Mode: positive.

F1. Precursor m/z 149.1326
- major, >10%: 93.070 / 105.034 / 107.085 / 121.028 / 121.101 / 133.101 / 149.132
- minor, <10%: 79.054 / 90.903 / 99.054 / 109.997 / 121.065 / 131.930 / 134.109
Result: Composition C11H17+; not identified further. Confidence 0.98. RT 4.8 min.
Peaks:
149.132 C11H17+ precursor
134.109 C10H14+•
133.101 C10H13+ (CH4 lost)
121.101 C9H13+ (C2H4 lost)
107.085 C8H11+ (C3H6 lost)
93.070 C7H9+ (C4H8 lost)
79.054 C6H7+ (C5H10 lost)

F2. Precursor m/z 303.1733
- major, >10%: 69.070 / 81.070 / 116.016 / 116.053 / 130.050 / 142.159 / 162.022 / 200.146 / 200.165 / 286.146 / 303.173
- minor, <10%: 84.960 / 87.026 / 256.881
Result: [M+H]+ of C14H26N2O3S; probably 2-[(2-octyl-1,3-thiazolidine-4-carbonyl)amino]acetic acid, CCCCCCCCC1NC(C(=O)NCC(=O)O)CS1 or a near isomer. Class: Carboxylic acids and derivatives. Confidence 0.72. RT 4.8 min.
Peaks:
303.173 C14H27N2O3S+ precursor
200.165 C11H22NO2+
200.146 C11H22NS+
162.022 C5H8NO3S+
142.159 C9H20N+
130.050 C5H8NO3+
116.053 C5H10NS+
116.016 C4H6NOS+
87.026 C4H7S+
81.070 C6H9+
69.070 C5H9+
Chance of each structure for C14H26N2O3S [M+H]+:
2-[(2-octyl-1,3-thiazolidine-4-carbonyl)amino]acetic acid, CCCCCCCCC1NC(C(=O)NCC(=O)O)CS1 (72%)
none of these (28%)

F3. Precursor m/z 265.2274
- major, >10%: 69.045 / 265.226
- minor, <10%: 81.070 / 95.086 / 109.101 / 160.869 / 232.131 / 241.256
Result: Ion C16H29N2O+, likely [M+H]+ of C16H28N2O; structure open. Confidence 0.82. RT 4.8 min.
Peaks:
265.226 C16H29N2O+ precursor
109.101 C8H13+
95.086 C7H11+
81.070 C6H9+
69.045 C3H5N2+
Chance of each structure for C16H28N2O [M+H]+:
1-imidazol-1-yltridecan-1-one, CCCCCCCCCCCCC(=O)n1ccnc1 (45%)
1-cyclohexyl-2-imidazol-1-yl-4,4-dimethylpentan-3-ol, CC(C)(C)C(O)C(CC1CCCCC1)n1ccnc1 (5%)
none of these (50%)

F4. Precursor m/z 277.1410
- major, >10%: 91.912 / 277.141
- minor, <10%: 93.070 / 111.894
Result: Composition C14H22NaO4+; not identified further. This ion alone may not settle the call. RT 4.8 min.

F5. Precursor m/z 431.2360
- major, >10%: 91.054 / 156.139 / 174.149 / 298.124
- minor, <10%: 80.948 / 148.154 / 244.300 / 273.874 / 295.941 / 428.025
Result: Small ions: 174.149 C9H20NO2+, 156.139 C9H18NO+, 91.054 C7H7+. RT 4.8 min.

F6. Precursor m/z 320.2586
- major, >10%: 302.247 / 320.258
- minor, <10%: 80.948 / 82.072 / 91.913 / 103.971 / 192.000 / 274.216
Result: Composition C20H34NO2+; not identified further. A better scan would help confirm this. Confidence 0.97. RT 4.8 min.
Peaks:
320.258 C20H34NO2+ precursor
302.247 C20H32NO+ (H2O lost)
274.216 C18H28NO+ (C2H6O lost)
Chance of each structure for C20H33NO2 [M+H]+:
CC(O)C1CCC2C3CCC4NC(=O)CCC4(C)C3CCC12C (7%)
CC12CCCC1C1CCC3CC(=O)NC(CO)CC3(C)C1CC2 (3%)
none of these (90%)

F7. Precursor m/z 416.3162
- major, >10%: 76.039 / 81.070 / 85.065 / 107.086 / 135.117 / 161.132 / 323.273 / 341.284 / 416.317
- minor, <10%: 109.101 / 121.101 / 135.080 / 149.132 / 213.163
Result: [M+H-H2O]+ of C26H43NO4, probably Glycolithocholic acid, CC(CCC(=O)NCC(=O)O)C1CCC2C3CCC4CC(O)CCC4(C)C3CCC12C. Confidence 0.78. RT 4.8 min.
Peaks:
416.317 C26H42NO3+ precursor
341.284 C24H37O+ (C2H5NO2 lost)
323.273 C24H35+ (C2H7NO3 lost)
213.163 C16H21+
161.132 C12H17+
149.132 C11H17+
135.117 C10H15+
135.080 C9H11O+
121.101 C9H13+
109.101 C8H13+
107.086 C8H11+
85.065 C5H9O+
81.070 C6H9+
76.039 C2H6NO2+
Chance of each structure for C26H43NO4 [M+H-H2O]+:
Glycolithocholic acid, CC(CCC(=O)NCC(=O)O)C1CCC2C3CCC4CC(O)CCC4(C)C3CCC12C (78%)
none of these (22%)

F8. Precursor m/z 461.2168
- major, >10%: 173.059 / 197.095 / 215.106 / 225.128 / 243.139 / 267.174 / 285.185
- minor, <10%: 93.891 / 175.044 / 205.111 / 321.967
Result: Ion C25H33O8+, likely [M+H]+ of C25H32O8; structure open. Confidence 0.88. RT 4.9 min.
Peaks:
285.185 C19H25O2+
267.174 C19H23O+
243.139 C16H19O2+
225.128 C16H17O+
215.106 C14H15O2+
197.095 C14H13O+
173.059 C11H9O2+

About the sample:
Organism or sample type: Homo sapiens
Mass spectrometer: Q Exactive
Preparation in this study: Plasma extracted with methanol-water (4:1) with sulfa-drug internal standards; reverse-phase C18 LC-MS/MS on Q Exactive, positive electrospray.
Sampling clock time: 23:15
Material: blood plasma
Time: Visit2
Method: C18 positive mode Q Exactive
Clinical group: sleep deprivation
Extract: methanol-water (4:1)
Title: ONR Primary - Human-Plasma
MassIVE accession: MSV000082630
